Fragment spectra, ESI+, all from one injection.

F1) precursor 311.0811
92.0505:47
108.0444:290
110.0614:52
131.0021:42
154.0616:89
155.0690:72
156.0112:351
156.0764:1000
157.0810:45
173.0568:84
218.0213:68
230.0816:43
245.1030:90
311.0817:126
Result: [M+H]+ of C12H14N4O4S, probably Sulfadimethoxine, COc1cc(NS(=O)(=O)c2ccc(N)cc2)nc(OC)n1. Estimated probability 0.78. Elutes at 4.4 min.
Ranked candidates for C12H14N4O4S [M+H]+: Sulfadimethoxine, COc1cc(NS(=O)(=O)c2ccc(N)cc2)nc(OC)n1: 78% | sulphamoprine, COc1cc(OC)nc(NS(=O)(=O)c2ccc(N)cc2)n1: 9% | Sulfadoxine, COc1ncnc(NS(=O)(=O)c2ccc(N)cc2)c1OC: 5% | something else: 8%

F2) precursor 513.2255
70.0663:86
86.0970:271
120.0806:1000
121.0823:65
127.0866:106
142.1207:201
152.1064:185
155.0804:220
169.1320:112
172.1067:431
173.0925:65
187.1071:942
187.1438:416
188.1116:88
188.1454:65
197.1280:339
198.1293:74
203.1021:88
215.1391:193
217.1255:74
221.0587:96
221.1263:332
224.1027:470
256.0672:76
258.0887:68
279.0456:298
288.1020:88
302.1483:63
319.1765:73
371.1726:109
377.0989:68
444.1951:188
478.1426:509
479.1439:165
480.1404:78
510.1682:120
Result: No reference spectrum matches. No confident formula. Low-mass fragments fit 173.0925 C7H13N2O3+, 127.0866 C6H11N2O+, 120.0806 C8H10N+, 86.0970 C5H12N+. Elutes at 3.6 min.

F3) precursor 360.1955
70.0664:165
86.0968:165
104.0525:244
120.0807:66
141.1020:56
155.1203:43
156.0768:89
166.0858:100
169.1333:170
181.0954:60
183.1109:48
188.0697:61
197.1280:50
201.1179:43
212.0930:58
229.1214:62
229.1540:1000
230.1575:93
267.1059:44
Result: Tentatively Met-Pro-Ile, CCC(C)C(NC(=O)C1CCCN1C(=O)C(N)CCSC)C(=O)O or a related isomer (C16H29N3O4S, [M+H]+). Estimated probability 0.50. Elutes at 3.5 min.
Ranked candidates for C16H29N3O4S [M+H]+: Met-Pro-Ile, CCC(C)C(NC(=O)C1CCCN1C(=O)C(N)CCSC)C(=O)O: 10% | Met-Pro-Leu, CSCCC(N)C(=O)N1CCCC1C(=O)NC(CC(C)C)C(=O)O: 5% | something else: 85%

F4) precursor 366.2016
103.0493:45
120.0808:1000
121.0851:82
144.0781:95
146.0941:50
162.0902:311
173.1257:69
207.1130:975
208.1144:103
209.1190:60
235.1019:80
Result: Fragments: 207.1130 C11H15N2O2+, 120.0808 C8H10N+. Ion C18H28N3O5+, likely [M+H]+ of C18H27N3O5; structure open. Class: Polypeptides. Estimated probability 0.99. Elutes at 3.8 min.
Ranked candidates for C18H27N3O5 [M+H]+: Ser-Phe-Leu, CC(C)CC(NC(=O)C(Cc1ccccc1)NC(=O)C(N)CO)C(=O)O: 23% | Ser-Phe-Ile, CCC(C)C(NC(=O)C(Cc1ccccc1)NC(=O)C(N)CO)C(=O)O: 15% | something else: 62%

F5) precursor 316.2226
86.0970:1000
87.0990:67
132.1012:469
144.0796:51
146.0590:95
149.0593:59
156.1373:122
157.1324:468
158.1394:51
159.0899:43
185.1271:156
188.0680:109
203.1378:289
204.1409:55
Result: Ion C15H30N3O4+, likely [M+H]+ of C15H29N3O4; structure open. This scan alone may not settle the call. Estimated probability 0.86. Elutes at 3.5 min.

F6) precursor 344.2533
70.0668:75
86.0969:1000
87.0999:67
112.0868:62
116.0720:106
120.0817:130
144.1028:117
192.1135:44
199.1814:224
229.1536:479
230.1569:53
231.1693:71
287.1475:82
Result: Ion C17H34N3O4+, likely [M+H]+ of C17H33N3O4; structure open. This scan alone may not settle the call. Estimated probability 0.71. Elutes at 3.5 min.

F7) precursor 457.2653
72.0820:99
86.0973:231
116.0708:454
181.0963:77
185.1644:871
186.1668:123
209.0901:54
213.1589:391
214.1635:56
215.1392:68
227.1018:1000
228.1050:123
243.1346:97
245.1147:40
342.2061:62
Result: Ion C21H37N4O7+, likely [M+H]+ of C21H36N4O7; structure open. Elutes at 3.0 min.

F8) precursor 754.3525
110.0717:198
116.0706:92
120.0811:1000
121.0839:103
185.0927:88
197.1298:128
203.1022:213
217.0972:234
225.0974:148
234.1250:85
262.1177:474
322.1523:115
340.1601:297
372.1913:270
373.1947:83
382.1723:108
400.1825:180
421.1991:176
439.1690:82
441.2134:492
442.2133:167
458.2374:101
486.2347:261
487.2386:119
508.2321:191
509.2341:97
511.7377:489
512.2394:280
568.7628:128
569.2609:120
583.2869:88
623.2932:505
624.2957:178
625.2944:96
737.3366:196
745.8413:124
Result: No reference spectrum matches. No confident formula. Low-mass fragments fit 120.0811 C8H10N+, 116.0706 C5H10NO2+. Elutes at 4.5 min.

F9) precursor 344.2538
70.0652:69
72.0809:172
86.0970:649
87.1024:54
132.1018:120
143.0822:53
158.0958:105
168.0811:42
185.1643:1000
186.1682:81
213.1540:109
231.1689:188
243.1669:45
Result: Tentatively Val-Leu-Ile, CCC(C)C(NC(=O)C(CC(C)C)NC(=O)C(N)C(C)C)C(=O)O or a related isomer (C17H33N3O4, [M+H]+). Class: Polypeptides. Estimated probability 0.51. Elutes at 3.8 min.
Ranked candidates for C17H33N3O4 [M+H]+: Val-Ile-Ile, CCC(C)C(NC(=O)C(NC(=O)C(N)C(C)C)C(C)CC)C(=O)O: 6% | Val-Ile-Leu, CCC(C)C(NC(=O)C(N)C(C)C)C(=O)NC(CC(C)C)C(=O)O: 4% | Val-Leu-Ile, CCC(C)C(NC(=O)C(CC(C)C)NC(=O)C(N)C(C)C)C(=O)O: 3% | something else: 87%

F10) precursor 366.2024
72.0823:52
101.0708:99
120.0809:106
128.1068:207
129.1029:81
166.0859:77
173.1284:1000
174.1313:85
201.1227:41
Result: Fragment formulas: 173.1284 C8H17N2O2+, 128.1068 C7H14NO+. Tentatively Thr-Val-Phe, CC(C)C(NC(=O)C(N)C(C)O)C(=O)NC(Cc1ccccc1)C(=O)O or a related isomer (C18H27N3O5, [M+H]+). Estimated probability 0.53. Elutes at 3.2 min.
Ranked candidates for C18H27N3O5 [M+H]+: Thr-Val-Phe, CC(C)C(NC(=O)C(N)C(C)O)C(=O)NC(Cc1ccccc1)C(=O)O: 53% | something else: 47%

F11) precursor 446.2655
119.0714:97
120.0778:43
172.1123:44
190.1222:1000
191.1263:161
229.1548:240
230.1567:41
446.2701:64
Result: Tentative composition C24H36N3O5+. Estimated probability 0.53. Elutes at 4.1 min.

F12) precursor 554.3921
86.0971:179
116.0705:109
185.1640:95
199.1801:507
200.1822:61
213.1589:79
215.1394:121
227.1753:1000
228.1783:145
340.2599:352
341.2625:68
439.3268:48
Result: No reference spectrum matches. No confident formula. Low-mass fragments fit 116.0705 C5H10NO2+, 86.0971 C5H12N+. Elutes at 4.4 min.

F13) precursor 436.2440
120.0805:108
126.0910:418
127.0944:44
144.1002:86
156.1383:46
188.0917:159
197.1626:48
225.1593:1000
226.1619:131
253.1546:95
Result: Main product ions: 225.1593 C12H21N2O2+, 188.0917 C8H14NO4+, 126.0910 C7H12NO+. Ion C22H34N3O6+, likely [M+H]+ of C22H33N3O6; structure open. Estimated probability 0.87. Elutes at 3.5 min.

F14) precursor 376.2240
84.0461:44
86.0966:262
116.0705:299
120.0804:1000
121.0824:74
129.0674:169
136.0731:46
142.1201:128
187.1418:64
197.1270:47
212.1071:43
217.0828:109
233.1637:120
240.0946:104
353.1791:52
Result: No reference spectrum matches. No confident formula. Low-mass fragments fit 120.0804 C8H10N+, 116.0705 C5H10NO2+, 86.0966 C5H12N+. Elutes at 3.6 min.

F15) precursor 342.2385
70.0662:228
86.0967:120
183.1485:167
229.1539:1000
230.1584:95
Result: Ion formula C17H32N3O4+; adduct and structure open. Elutes at 3.6 min.

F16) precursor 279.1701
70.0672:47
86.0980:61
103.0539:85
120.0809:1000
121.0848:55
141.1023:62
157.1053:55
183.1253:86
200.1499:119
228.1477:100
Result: Main product ions: 141.1023 C7H13N2O+, 120.0809 C8H10N+, 103.0539 C8H7+. Tentatively Phenylalanylisoleucine, CCC(C)C(NC(=O)C(N)Cc1ccccc1)C(=O)O or a related isomer (C15H22N2O3, [M+H]+). Estimated probability 0.57. Elutes at 3.2 min.
Ranked candidates for C15H22N2O3 [M+H]+: H-Phe-Leu-OH, CC(C)CC(NC(=O)C(N)Cc1ccccc1)C(=O)O: 28% | Phenylalanylisoleucine, CCC(C)C(NC(=O)C(N)Cc1ccccc1)C(=O)O: 7% | something else: 65%

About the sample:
Source given for the study: food metagenome
Acquired on: maXis
Study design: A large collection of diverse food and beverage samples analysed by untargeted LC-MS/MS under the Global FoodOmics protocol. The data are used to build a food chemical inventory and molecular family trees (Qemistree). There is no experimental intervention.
Material: Unoaked sake
Method: dilution 1x
Title: GFOP - subsets - Qemistree
MassIVE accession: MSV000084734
